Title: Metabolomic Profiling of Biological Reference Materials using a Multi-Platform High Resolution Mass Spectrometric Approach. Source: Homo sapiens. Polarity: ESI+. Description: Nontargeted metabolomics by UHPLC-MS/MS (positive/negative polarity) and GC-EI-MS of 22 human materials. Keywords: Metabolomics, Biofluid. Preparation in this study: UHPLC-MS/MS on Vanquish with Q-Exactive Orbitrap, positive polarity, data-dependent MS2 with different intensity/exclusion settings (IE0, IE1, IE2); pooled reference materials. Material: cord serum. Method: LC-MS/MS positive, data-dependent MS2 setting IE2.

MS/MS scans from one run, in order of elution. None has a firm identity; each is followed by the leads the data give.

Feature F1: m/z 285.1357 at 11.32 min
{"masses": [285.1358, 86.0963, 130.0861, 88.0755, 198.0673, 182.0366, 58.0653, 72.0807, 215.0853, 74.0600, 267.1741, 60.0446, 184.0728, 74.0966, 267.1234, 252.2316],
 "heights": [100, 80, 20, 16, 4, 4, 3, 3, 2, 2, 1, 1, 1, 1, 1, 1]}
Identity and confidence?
Formula candidates: C14H22ClN2O2+ (score 0.56, explains 84%); C13H22N2O3P+ (score 0.16, explains 88%). If right, neutral C14H21ClN2O2, [M+H]+. Under C14H22ClN2O2+: main product ions: 198.0673 C10H13ClNO+, 182.0366 C9H9ClNO+, 130.0861 C6H12NO2+, 88.0755 C4H10NO+, 86.0963 C5H12N+, 58.0653 C3H8N+.

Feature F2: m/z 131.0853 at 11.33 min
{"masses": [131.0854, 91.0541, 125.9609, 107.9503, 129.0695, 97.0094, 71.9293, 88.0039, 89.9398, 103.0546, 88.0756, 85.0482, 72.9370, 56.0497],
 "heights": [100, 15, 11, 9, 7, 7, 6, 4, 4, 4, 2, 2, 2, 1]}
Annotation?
The ion is C10H11+. This ion alone may not settle the call.

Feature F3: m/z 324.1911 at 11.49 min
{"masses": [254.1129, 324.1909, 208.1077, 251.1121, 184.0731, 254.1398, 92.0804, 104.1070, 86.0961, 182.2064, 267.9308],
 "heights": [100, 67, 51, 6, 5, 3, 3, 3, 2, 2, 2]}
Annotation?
Best ion formula, uncertain: C16H26N3O4+. This ion alone may not settle the call. (p = 0.62).
Assigned peaks: 324.1909 C16H26N3O4+ precursor | 254.1129 C11H16N3O4+ | 208.1077 C10H14N3O2+

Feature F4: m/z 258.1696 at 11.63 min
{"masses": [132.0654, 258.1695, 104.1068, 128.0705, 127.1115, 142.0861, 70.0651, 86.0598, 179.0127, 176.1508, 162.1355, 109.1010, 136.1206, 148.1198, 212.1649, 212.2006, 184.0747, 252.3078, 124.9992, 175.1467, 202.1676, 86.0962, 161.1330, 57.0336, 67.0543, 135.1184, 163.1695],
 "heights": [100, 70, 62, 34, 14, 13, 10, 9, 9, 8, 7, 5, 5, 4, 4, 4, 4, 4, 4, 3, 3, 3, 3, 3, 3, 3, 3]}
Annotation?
C13H24NO4+; most likely C13H23NO4 as [M+H]+. No structure assigned. (p = 0.82).
Assigned peaks: 258.1695 C13H24NO4+ precursor | 212.1649 C12H22NO2+ | 142.0861 C7H12NO2+ | 132.0654 C5H10NO3+ | 128.0705 C6H10NO2+ | 127.1115 C8H15O+ | 109.1010 C8H13+ | 104.1068 C5H14NO+ | 86.0598 C4H8NO+ | 70.0651 C4H8N+

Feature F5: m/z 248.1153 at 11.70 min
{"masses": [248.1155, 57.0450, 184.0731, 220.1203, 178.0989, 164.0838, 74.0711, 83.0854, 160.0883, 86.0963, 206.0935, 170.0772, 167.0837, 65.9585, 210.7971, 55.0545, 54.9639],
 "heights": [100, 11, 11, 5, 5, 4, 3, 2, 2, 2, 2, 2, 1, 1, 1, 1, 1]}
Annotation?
Neutral losses: CO to 220.1203. Low-mass fragments fit 86.0963 C5H12N+, 83.0854 C6H11+, 74.0711 C2H8N3+, 57.0450 C2H5N2+, 55.0545 C4H7+.

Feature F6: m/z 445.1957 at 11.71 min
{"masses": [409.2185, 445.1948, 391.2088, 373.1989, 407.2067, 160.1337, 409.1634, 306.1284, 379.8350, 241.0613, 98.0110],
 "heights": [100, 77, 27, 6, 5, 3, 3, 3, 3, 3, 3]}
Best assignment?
Reads as cobalt adduct ion (CoC17H37N3O5Na+). (p = 0.50)

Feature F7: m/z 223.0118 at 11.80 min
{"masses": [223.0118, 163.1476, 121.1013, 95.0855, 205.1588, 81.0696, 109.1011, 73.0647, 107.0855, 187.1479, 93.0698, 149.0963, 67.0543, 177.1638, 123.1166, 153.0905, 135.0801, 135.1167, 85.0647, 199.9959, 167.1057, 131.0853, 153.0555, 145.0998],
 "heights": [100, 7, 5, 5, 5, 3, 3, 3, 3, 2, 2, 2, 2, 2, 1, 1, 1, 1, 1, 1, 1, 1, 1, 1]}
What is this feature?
Unassigned.

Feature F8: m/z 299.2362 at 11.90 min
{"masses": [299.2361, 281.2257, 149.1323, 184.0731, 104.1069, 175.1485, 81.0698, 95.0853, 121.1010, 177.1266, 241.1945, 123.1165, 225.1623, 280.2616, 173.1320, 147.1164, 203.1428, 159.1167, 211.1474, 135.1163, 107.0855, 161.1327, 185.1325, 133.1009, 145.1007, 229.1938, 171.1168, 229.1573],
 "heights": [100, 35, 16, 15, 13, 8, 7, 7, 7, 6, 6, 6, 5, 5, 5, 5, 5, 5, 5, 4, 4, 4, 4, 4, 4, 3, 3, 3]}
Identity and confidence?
Neutral losses: H2O to 281.2257. Low-mass fragments fit 173.1320 C13H17+, 171.1168 C13H15+, 161.1327 C12H17+, 159.1167 C12H15+, 149.1323 C11H17+, 147.1164 C11H15+, 145.1007 C11H13+, 135.1163 C10H15+, 133.1009 C10H13+, 123.1165 C9H15+, 121.1010 C9H13+, 107.0855 C8H11+, 95.0853 C7H11+, 81.0698 C6H9+.

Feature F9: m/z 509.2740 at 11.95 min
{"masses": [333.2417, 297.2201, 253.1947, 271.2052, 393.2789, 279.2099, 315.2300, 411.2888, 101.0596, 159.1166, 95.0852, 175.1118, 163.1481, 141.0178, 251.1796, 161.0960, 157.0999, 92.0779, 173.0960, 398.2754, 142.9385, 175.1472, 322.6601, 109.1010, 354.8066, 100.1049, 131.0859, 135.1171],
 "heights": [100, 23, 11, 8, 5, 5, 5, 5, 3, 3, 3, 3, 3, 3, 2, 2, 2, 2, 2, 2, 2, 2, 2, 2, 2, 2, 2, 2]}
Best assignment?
Best ion formula, uncertain: C27H41O9+. (p = 0.85).
Assigned peaks: 333.2417 C21H33O3+ | 297.2201 C21H29O+ | 279.2099 C21H27+ | 271.2052 C19H27O+ | 253.1947 C19H25+
Structure candidates for C27H42O10 [M+H-H2O]+, most likely first: CC12CC(=O)C3C(CCC4CC(OC5OC(C(=O)O)C(O)C(O)C5O)CCC43C)C1CCC2C(O)CO, p=0.14 | something else, p=0.86

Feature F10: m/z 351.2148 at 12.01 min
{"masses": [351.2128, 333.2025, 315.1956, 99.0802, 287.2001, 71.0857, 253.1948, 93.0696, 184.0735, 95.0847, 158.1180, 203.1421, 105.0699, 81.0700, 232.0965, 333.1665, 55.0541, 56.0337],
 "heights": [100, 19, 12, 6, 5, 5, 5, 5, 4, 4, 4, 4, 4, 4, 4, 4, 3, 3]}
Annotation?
Best ion formula, uncertain: C18H32NaO5+. This spectrum alone may not be enough to confirm it. (p = 0.59).
Assigned peaks: 351.2128 C18H32NaO5+ precursor | 333.2025 C18H30NaO4+ | 184.0735 C9H12O4+• | 105.0699 C8H9+ | 99.0802 C6H11O+ | 95.0847 C7H11+ | 93.0696 C7H9+ | 81.0700 C6H9+ | 71.0857 C5H11+ | 55.0541 C4H7+

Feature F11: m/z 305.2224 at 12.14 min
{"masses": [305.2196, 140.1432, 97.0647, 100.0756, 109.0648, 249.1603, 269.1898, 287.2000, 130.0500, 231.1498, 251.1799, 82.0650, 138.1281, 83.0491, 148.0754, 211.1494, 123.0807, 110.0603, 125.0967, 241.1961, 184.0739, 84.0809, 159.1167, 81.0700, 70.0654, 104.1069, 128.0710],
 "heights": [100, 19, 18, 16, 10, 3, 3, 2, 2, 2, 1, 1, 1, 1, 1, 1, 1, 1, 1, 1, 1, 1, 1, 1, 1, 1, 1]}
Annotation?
Neutral losses: C4H8 to 249.1603. Low-mass fragments fit 140.1432 C9H18N+, 138.1281 C9H16N+, 123.0807 C8H11O+, 109.0648 C7H9O+, 100.0756 C5H10NO+, 97.0647 C6H9O+, 83.0491 C5H7O+, 82.0650 C5H8N+. Formula candidates: C18H29N2O2+ (score 0.22, explains 72%).

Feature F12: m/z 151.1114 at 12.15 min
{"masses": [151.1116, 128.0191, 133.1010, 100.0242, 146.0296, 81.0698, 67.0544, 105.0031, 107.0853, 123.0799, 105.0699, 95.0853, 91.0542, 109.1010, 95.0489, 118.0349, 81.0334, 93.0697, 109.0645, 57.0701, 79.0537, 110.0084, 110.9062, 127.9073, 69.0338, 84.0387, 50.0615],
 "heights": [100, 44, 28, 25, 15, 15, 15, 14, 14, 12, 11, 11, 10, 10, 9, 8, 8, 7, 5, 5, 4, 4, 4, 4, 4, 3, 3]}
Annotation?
The ion is C10H15O+. (p = 1.00).
Assigned peaks: 151.1116 C10H15O+ precursor | 133.1010 C10H13+ | 123.0799 C8H11O+ | 109.1010 C8H13+ | 109.0645 C7H9O+ | 107.0853 C8H11+ | 105.0699 C8H9+ | 95.0853 C7H11+ | 95.0489 C6H7O+ | 93.0697 C7H9+ | 91.0542 C7H7+ | 81.0698 C6H9+ | 81.0334 C5H5O+ | 79.0537 C6H7+ | 69.0338 C4H5O+ | 67.0544 C5H7+ | 57.0701 C4H9+

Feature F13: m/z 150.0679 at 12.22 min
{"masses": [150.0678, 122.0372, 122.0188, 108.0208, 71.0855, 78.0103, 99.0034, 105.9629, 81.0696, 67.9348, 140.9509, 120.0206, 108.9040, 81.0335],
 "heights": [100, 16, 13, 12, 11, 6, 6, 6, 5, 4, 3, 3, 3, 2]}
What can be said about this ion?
C6H13ClNO+; most likely C6H12ClNO as [M+H]+. No structure assigned. (p = 0.85).
Assigned peaks: 150.0678 C6H13ClNO+ precursor | 122.0372 C4H9ClNO+ | 120.0206 C4H7ClNO+ | 108.0208 C3H7ClNO+ | 81.0696 C6H9+ | 78.0103 C2H5ClN+ | 71.0855 C5H11+
Structure candidates for C6H12ClNO [M+H]+, most likely first: N-chlorohexanamide, CCCCCC(=O)NCl, p=0.41 | CCC(C)CC(=O)NCl (in silico), p=0.04 | something else, p=0.55

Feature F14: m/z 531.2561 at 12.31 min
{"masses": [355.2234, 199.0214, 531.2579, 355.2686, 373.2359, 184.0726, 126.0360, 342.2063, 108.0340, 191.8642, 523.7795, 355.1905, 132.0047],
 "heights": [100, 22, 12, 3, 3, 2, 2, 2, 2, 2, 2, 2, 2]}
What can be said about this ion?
Best ion formula, uncertain: C27H40NaO9+. (p = 0.80).
Assigned peaks: 531.2579 C27H40NaO9+ precursor | 355.2234 C21H32NaO3+ | 199.0214 C6H8NaO6+

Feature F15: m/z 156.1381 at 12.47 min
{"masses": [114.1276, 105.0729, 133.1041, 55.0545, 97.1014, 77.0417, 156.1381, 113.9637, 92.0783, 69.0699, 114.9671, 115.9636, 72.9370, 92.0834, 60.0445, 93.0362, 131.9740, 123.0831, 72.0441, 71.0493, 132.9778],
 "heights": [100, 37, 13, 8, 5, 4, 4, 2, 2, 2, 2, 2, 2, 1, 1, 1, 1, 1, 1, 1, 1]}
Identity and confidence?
Best ion formula, uncertain: C9H18NO+. (p = 0.84).
Assigned peaks: 156.1381 C9H18NO+ precursor | 114.1276 C7H16N+ | 97.1014 C7H13+ | 55.0545 C4H7+
Structure candidates for C9H17NO [M+H]+, most likely first: C=CCCCCCNC(C)=O (in silico), p=0.16 | something else, p=0.84

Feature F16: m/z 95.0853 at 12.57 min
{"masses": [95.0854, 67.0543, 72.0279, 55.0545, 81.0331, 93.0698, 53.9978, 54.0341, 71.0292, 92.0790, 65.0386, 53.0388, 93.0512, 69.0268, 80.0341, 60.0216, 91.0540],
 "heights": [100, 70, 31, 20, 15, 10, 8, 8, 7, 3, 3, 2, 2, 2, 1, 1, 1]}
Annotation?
Best ion formula, uncertain: C7H11+. (p = 0.90).
Assigned peaks: 95.0854 C7H11+ precursor | 67.0543 C5H7+ | 55.0545 C4H7+

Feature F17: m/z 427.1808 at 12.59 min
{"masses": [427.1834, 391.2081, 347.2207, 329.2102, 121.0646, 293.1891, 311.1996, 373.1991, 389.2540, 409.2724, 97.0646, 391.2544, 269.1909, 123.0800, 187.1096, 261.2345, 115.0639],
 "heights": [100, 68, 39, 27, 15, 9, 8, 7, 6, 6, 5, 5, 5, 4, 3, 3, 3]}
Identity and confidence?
Low-mass fragments fit 123.0800 C8H11O+, 121.0646 C8H9O+, 97.0646 C6H9O+.

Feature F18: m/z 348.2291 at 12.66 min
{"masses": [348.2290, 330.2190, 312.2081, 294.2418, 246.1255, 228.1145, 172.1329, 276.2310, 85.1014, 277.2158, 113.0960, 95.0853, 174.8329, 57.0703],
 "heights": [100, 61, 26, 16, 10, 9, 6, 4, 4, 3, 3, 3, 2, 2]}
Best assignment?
Neutral losses: H2O to 330.2190, 2 H2O to 312.2081. Low-mass fragments fit 172.1329 C9H18NO2+, 85.1014 C6H13+. Formula candidates: C17H35NO4P+ (score 0.19, explains 72%).

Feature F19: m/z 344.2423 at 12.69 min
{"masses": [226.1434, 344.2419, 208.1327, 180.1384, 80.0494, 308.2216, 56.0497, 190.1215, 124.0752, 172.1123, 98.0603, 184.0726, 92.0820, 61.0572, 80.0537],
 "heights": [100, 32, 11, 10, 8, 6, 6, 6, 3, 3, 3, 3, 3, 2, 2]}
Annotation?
Probably CAR 11:1;O, C18H33NO5, as [M+H]+. This scan alone may not settle the call. (p = 0.80).
Assigned peaks: 344.2419 C18H34NO5+ precursor | 308.2216 C18H30NO3+ | 226.1434 C12H20NO3+ | 180.1384 C11H18NO+ | 80.0494 C5H6N+ | 56.0497 C3H6N+
